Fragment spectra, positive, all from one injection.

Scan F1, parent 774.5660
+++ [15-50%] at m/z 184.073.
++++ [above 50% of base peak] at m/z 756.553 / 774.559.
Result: A weak lead: PC 34:2;O, C42H80NO9P, [M+H]+. A better scan would help confirm this. RT 4.4 min.
Annotated peaks: 184.073 = C5H15NO4P+; 756.553 = C42H79NO8P+; 774.559 = C42H81NO9P+ (precursor)

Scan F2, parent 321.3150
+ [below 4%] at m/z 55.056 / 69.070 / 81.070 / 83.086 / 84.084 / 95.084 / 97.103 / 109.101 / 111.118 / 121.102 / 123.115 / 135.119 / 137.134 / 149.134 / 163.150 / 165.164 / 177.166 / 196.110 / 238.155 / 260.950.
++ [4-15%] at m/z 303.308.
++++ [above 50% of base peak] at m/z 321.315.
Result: The ion is C22H41O+. RT 4.4 min.

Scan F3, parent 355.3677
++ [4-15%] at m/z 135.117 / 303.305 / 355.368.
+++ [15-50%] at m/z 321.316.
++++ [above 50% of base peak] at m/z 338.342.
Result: Tentative composition C22H47N2O+. RT 4.4 min.
Annotated peaks: 135.117 = C10H15+; 338.342 = C22H44NO+; 355.368 = C22H47N2O+ (precursor)

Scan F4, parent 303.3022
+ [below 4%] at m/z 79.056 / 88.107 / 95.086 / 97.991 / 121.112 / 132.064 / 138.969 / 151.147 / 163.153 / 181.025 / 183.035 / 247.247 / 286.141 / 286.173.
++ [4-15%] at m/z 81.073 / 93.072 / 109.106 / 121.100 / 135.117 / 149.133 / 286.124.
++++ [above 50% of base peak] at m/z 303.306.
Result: Tentative composition C22H39+. May be an in-source fragment. RT 4.5 min.

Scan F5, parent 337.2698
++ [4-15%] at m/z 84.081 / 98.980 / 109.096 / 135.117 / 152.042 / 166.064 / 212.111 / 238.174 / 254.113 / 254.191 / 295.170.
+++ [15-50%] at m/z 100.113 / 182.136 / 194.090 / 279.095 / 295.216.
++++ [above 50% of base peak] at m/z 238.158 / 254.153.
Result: By mass alone: 135.117 C10H15+, 84.081 C5H10N+. RT 4.5 min.

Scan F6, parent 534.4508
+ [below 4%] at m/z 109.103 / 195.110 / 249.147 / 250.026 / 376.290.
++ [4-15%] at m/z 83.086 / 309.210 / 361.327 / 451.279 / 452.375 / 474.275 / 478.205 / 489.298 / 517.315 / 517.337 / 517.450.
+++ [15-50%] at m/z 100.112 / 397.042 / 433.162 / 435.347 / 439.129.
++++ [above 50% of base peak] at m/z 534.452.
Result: Tentative composition C33H60NO4+. RT 4.5 min.

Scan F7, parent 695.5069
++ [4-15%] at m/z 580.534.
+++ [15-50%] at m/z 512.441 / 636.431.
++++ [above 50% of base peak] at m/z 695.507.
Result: The ion is C37H73N2NaO6P+. A better scan would help confirm this. RT 4.5 min.

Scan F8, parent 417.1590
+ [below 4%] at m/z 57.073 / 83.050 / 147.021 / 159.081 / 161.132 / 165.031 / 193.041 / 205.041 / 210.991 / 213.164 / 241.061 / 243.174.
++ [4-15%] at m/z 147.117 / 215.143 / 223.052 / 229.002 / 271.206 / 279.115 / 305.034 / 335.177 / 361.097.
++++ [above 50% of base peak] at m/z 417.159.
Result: Likely CC(C)(C)c1ccc(OP2OCC3(COP(O)OC3)CO2)c(C(C)(C)C)c1 (C19H30O6P2, [M+H]+). Class: Benzene and substituted derivatives. RT 4.5 min.
Annotated peaks: 147.021 = C5H8O3P+; 147.117 = C11H15+; 159.081 = C11H11O+; 161.132 = C12H17+; 210.991 = C5H9O5P2+ (piece *P1OCC2(CO1)COP(O)OC2); 213.164 = C16H21+; 215.143 = C15H19O+; 223.052 = C11H12O3P+; 229.002 = C5H11O6P2+ (piece *OP1OCC2(COP(O)OC2)CO1); 243.174 = C17H23O+; 279.115 = C15H20O3P+; 305.034 = C11H15O6P2+; 335.177 = C19H28O3P+; 361.097 = C15H23O6P2+; 417.159 = C19H31O6P2+ (precursor)
Possible structures for C19H30O6P2 [M+H]+ (probability): 0.79 CC(C)(C)c1ccc(OP2OCC3(COP(O)OC3)CO2)c(C(C)(C)C)c1; 0.21 other

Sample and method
Sample origin: Homo sapiens
Run details: treatment: peak exercise; material: plasma; clinical group: healthy control; method: reversed-phase LC-MS, positive mode, QTOF
Study: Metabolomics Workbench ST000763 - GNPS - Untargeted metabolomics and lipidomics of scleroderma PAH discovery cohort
